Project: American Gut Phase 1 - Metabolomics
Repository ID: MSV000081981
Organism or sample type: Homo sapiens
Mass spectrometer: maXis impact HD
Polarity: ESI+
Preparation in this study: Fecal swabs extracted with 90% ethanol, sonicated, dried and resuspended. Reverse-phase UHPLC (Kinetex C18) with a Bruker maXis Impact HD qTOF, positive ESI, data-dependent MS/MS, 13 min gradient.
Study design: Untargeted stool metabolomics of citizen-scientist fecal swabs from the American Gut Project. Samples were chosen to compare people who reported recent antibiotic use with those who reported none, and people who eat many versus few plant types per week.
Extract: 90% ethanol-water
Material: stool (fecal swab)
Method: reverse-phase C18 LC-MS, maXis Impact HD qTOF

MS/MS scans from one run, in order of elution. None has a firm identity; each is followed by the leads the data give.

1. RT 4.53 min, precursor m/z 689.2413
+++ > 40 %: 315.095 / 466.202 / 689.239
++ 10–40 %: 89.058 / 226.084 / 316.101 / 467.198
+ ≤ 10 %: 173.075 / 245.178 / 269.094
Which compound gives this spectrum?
By mass alone: 89.058 C4H9O2+.

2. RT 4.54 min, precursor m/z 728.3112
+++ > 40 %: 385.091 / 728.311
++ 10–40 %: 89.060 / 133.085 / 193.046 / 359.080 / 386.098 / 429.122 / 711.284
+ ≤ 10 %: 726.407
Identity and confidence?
Losses from the precursor: NH3 to 711.284. By mass alone: 89.060 C4H9O2+. Tentative formulas, best first: C34H50NO16+, score 0.43; C35H54NO11S2+, score 0.10.

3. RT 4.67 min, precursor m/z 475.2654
+++ > 40 %: 475.266 [C22H39N2O9+ precursor]
++ 10–40 %: 341.173 [C21H25O4+ (loss of CH14N2O5)] / 342.174 / 459.280
+ ≤ 10 %: 89.058 [C4H9O2+] / 133.084 [C6H13O3+] / 279.159 [C16H23O4+ (loss of C6H16N2O5)] / 343.185 / 458.267 / 472.141
Annotation?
Ion formula probably C22H39N2O9+. Another ion of the same compound would help confirm this. Confidence 0.51.

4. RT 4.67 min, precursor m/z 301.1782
+++ > 40 %: 197.130 [C15H17+ (loss of C4H8O3)] / 223.146 [C17H19+ (loss of C2H6O3)] / 283.173
++ 10–40 %: 165.067 [C13H9+ (loss of C6H16O3)] / 169.094 / 195.116 [C15H15+ (loss of C4H10O3)] / 213.161 [C16H21+ (loss of C3H4O3)] / 224.158 / 247.150 / 265.156 [C19H21O+ (loss of 2 H2O)]
Best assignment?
Ion formula probably C19H25O3+. Confidence 0.81.
Possible structures for C19H24O3 [M+H]+ (probability): Cc1ccc2c(c1)C=CC(C)C2CCC1CC(O)CC(=O)O1, p=0.19; other, p=0.81

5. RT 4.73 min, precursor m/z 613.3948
+++ > 40 %: 383.332 [C27H43O+] / 401.341 [C27H45O2+] / 419.354
++ 10–40 %: 87.043 [C4H7O2+] / 133.085 [C6H13O3+] / 146.092 / 155.099 / 177.109 [C8H17O4+] / 257.224 [C19H29+] / 420.349
Annotation?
Ion formula probably C33H57O10+. Confidence 0.67.

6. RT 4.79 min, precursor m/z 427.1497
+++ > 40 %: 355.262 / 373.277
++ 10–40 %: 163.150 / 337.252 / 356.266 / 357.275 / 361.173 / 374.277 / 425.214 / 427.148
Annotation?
Ion formula probably C20H24N2NaO7+. Another ion of the same compound would help confirm this. Some main peaks are unassigned, so the spectrum may be mixed.

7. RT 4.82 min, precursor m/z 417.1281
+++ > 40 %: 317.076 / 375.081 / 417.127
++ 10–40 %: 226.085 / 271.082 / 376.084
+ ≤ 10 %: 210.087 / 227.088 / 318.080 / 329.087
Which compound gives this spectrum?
Losses from the precursor: C3H6 to 375.081. Tentative formulas, best first: C20H21N2O8+, score 0.12.

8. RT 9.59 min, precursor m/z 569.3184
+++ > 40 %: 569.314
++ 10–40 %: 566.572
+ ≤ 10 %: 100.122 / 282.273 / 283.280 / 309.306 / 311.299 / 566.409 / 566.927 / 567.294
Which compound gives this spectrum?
Not annotated.
